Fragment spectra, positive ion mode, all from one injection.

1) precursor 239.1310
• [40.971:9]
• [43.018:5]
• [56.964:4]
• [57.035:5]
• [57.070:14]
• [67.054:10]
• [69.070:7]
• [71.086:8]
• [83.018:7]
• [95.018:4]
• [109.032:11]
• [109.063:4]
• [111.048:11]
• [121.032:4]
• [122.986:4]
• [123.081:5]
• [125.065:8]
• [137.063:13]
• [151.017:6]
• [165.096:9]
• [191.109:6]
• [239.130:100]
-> Small ions: 71.086 C5H11+, 69.070 C5H9+, 67.054 C5H7+, 57.070 C4H9+.

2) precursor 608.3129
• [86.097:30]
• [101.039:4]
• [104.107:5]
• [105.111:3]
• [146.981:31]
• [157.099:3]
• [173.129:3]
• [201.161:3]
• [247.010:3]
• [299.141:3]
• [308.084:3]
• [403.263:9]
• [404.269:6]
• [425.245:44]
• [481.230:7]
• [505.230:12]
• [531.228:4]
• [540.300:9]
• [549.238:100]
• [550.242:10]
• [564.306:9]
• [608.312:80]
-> Precursor loses C3H9N to 549.238. Small ions: 86.097 C5H12N+. Often a marker: 86.097 (leucine or isoleucine immonium); isomers are possible.

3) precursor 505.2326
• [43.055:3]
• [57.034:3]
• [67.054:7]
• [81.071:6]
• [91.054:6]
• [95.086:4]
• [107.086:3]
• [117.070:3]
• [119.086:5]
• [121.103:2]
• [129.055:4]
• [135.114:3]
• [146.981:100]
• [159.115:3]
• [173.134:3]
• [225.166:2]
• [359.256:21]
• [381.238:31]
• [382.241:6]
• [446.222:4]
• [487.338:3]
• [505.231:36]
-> Small ions: 119.086 C9H11+, 91.054 C7H7+, 67.054 C5H7+.

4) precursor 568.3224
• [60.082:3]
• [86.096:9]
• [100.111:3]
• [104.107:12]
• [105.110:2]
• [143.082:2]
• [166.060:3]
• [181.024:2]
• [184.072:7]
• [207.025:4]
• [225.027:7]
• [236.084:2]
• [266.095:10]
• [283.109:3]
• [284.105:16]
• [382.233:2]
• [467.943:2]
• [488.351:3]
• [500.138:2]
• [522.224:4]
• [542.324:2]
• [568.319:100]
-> Small ions: 104.107 C5H14NO+, 100.111 C6H14N+, 86.096 C5H12N+. Often a marker: 104.107 (choline); isomers are possible.

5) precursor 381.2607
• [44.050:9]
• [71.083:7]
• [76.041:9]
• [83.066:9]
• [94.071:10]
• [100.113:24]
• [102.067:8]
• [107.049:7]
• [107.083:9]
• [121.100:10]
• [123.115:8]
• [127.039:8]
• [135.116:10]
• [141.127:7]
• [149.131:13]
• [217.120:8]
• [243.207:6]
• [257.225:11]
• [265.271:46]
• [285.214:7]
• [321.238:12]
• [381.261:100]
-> Precursor loses C2H4O2 to 321.238. Small ions: 141.127 C9H17O+, 127.039 C6H7O3+, 107.049 C7H7O+.

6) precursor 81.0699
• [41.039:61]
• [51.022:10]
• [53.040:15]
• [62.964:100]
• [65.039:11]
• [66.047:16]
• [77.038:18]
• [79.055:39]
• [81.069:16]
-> The ion at 41.039 would be the monomer if this is a proton-bound dimer. Precursor loses C2H4 to 53.040. Small ions: 51.022 C4H3+.

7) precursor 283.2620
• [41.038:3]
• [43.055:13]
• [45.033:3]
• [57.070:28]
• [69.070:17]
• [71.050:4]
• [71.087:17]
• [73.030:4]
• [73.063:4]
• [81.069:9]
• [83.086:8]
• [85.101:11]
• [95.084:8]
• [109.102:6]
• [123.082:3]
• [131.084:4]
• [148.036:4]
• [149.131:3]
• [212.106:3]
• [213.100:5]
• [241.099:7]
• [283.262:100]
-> A weak lead: FA 18:1, C18H34O2, [M+H]+. This scan alone may not settle the call. Confidence 0.52.
Peaks: 41.038: C3H5+ | 45.033: C2H5O+ | 57.070: C4H9+ | 69.070: C5H9+ | 81.069: C6H9+ | 83.086: C6H11+ | 85.101: C6H13+ | 109.102: C8H13+ | 283.262: C18H35O2+ precursor

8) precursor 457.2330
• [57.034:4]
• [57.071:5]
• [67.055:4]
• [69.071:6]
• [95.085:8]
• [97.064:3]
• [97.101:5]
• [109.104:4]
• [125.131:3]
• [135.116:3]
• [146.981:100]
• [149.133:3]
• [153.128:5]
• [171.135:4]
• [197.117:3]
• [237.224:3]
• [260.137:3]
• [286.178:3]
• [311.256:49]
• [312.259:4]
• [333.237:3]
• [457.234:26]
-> Small ions: 97.101 C7H13+, 95.085 C7H11+.

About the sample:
Sample origin: Homo sapiens
Mass spectrometer: 6545 Q-TOF LC/MS
Study: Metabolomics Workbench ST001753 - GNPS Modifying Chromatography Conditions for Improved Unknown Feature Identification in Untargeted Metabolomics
